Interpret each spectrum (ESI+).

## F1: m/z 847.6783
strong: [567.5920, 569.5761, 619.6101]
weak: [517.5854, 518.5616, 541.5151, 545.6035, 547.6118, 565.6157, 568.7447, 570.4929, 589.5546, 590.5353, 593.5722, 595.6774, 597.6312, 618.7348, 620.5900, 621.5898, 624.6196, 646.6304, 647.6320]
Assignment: Composition C53H92NaO6+; not identified further. A better scan would help confirm this. Eluted at 1579 s.

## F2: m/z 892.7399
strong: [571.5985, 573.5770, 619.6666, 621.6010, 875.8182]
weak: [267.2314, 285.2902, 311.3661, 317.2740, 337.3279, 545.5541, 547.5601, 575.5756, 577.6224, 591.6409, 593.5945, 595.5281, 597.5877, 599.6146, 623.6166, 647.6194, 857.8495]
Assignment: Tentative composition C57H98NO6+. Eluted at 1576 s.

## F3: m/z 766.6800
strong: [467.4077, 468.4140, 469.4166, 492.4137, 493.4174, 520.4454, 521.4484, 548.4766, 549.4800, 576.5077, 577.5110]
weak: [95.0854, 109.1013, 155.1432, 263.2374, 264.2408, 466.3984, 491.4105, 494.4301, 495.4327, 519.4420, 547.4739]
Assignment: Tentative composition C47H90NO6+. The selected precursor is its M+2 isotope peak. Eluted at 1564 s.

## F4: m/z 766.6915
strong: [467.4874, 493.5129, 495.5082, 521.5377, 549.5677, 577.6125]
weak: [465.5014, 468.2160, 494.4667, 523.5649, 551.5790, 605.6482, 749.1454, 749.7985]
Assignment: Composition C47H92NO6+; not identified further. A better scan would help confirm this. Eluted at 1601 s.

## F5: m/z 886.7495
strong: [575.5046 [C37H67O4+]]
weak: [93.0697, 95.0856 [C7H11+], 97.1011, 109.1014 [C8H13+], 111.1169, 121.1016 [C9H13+], 123.1171 [C9H15+], 133.1013, 135.1171 [C10H15+], 137.1331 [C10H17+], 149.1322, 163.1485, 184.0738 [C9H12O4+•], 239.2377 [C16H31O+], 263.2372 [C18H31O+], 313.2750 [C19H37O3+], 337.2749, 339.2905, 577.5182 [C37H69O4+], 603.5397, 868.8871]
Assignment: C55H100NO7+; most likely C55H96O7 as [M+NH4]+. No structure assigned. Likely class: Glycerolipids. Eluted at 1581 s.

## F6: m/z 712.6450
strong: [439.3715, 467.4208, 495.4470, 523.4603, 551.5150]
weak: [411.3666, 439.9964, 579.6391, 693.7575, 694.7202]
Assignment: Composition C43H86NO6+; not identified further. Eluted at 1564 s.

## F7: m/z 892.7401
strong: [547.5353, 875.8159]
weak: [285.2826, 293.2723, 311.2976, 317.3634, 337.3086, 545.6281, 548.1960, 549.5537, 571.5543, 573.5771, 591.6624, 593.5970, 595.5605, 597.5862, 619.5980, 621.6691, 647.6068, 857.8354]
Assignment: Composition C57H98NO6+; not identified further. A better scan would help confirm this. Eluted at 1584 s.

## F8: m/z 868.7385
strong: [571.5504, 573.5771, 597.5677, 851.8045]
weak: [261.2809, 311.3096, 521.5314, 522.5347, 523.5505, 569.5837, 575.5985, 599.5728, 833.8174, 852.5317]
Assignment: Tentative composition C55H98NO6+. A better scan would help confirm this. Much of the strong signal is not assigned to this ion. Eluted at 1581 s.

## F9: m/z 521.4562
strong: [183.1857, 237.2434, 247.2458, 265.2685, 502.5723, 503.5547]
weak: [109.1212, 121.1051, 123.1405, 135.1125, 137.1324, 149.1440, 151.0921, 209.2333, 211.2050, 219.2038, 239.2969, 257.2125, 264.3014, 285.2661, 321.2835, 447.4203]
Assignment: Tentative composition C33H61O4+. Much of the strong signal is not assigned to this ion. Eluted at 1596 s.

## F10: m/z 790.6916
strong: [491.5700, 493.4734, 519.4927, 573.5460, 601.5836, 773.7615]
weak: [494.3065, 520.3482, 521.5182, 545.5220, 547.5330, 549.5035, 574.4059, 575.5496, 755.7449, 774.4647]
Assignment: Composition C49H92NO6+; not identified further. A better scan would help confirm this. Eluted at 1563 s.

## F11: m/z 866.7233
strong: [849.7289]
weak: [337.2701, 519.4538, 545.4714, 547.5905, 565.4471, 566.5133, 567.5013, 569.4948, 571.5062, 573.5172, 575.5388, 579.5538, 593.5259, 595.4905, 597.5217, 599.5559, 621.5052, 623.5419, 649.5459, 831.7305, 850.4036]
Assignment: Tentative composition C55H96NO6+. Eluted at 1562 s.

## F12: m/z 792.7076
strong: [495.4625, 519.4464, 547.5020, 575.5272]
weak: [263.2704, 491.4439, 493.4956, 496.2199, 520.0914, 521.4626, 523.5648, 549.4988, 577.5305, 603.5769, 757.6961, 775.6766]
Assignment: Composition C49H94NO6+; not identified further. Eluted at 1603 s.

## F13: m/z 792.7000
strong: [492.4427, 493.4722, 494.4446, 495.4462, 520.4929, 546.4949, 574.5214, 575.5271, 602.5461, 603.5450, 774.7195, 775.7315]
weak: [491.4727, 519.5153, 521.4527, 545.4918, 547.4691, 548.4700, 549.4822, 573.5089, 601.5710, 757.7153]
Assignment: Tentative composition C49H92NO6+. The selected precursor is its M+2 isotope peak. Eluted at 1566 s.

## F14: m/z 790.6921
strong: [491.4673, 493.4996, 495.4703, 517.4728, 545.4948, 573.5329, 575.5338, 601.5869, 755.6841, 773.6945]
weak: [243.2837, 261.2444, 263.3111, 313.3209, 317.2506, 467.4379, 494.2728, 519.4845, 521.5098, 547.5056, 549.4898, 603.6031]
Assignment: Tentative composition C49H92NO6+. Eluted at 1573 s.

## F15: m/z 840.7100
strong: [495.5003, 823.8448]
weak: [257.2542, 293.3218 [C21H41+], 311.2805, 496.1544, 519.5592, 521.6013, 541.5654, 567.5131 [C39H67O2+], 573.6609, 575.5936, 595.5392, 599.6541, 601.6066, 603.6703, 623.5897, 793.7065, 805.8988, 823.1940]
Assignment: Composition C53H94NO6+; not identified further. Likely class: Glycerolipids. A better scan would help confirm this. Eluted at 1584 s.

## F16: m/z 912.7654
strong: [601.5201 [C39H69O4+]]
weak: [95.0855 [C7H11+], 109.1014 [C8H13+], 121.1013 [C9H13+], 123.1174 [C9H15+], 133.1012 [C10H13+], 135.1177 [C10H15+], 184.0733, 263.2379 [C18H31O+], 265.2528 [C18H33O+], 291.2319 [C19H31O2+], 339.2914 [C21H39O3+]]
Assignment: Tentative composition C57H102NO7+. Eluted at 1581 s.

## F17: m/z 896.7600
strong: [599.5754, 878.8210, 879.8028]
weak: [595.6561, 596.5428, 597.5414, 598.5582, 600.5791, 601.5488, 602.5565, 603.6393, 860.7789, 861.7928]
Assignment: Tentative composition C57H100NO6+. The selected precursor is its M+2 isotope peak. Eluted at 1588 s.

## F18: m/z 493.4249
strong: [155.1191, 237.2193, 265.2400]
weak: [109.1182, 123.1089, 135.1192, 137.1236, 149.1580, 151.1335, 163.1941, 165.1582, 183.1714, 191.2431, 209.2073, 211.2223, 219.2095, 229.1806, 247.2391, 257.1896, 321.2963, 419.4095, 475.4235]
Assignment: Tentative composition C31H57O4+. Much of the strong signal is not assigned to this ion. Eluted at 1597 s.

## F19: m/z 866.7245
strong: [545.5071 [C40H65+], 547.4738 [C35H63O4+], 849.7551]
weak: [285.2372, 317.2273 [C24H29+], 337.2953, 519.4919 [C38H63+], 521.5074 [C38H65+], 548.1893, 549.5202, 567.5048, 569.5061, 571.5185, 573.5110 [C34H69O6+], 593.5285 [C41H69O2+], 595.5134, 597.5433, 599.5371, 601.5563 [C40H73O3+], 621.5187, 623.5944, 831.7514]
Assignment: C55H96NO6+; most likely C55H92O6 as [M+NH4]+. No structure assigned. Eluted at 1573 s.

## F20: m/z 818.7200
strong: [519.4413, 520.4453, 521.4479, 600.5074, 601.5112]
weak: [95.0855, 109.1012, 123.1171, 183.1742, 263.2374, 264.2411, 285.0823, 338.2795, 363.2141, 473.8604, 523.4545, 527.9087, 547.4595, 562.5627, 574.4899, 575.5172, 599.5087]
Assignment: Low-mass fragments fit 123.1171 C9H15+, 109.1012 C8H13+, 95.0855 C7H11+. Eluted at 1571 s.

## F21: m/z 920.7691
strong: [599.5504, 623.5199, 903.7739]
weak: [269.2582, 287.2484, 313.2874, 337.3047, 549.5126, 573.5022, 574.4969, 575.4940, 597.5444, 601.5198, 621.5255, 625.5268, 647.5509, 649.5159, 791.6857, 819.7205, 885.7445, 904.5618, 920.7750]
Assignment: Composition C59H102NO6+; not identified further. A better scan would help confirm this. Eluted at 1602 s.

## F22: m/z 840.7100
strong: [495.4647, 601.5533 [C40H73O3+], 823.7346]
weak: [285.2443, 293.2420, 311.2594 [C19H35O3+], 313.3251, 317.1928, 339.2885, 493.5020, 496.1907, 519.4785, 521.4931 [C34H65O3+], 541.4576, 543.4454, 567.4464, 573.5067, 575.5359, 595.4788 [C35H65NO6+•], 599.5569, 623.5382 [C42H71O3+], 805.7073]
Assignment: Tentative composition C53H94NO6+. Likely class: Glycerolipids. Eluted at 1575 s.

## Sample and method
Source: Homo sapiens
Instrument: LTQ Velos ETD
Method: LC-MS/MS lipidomics positive mode
Material: blood plasma
Clinical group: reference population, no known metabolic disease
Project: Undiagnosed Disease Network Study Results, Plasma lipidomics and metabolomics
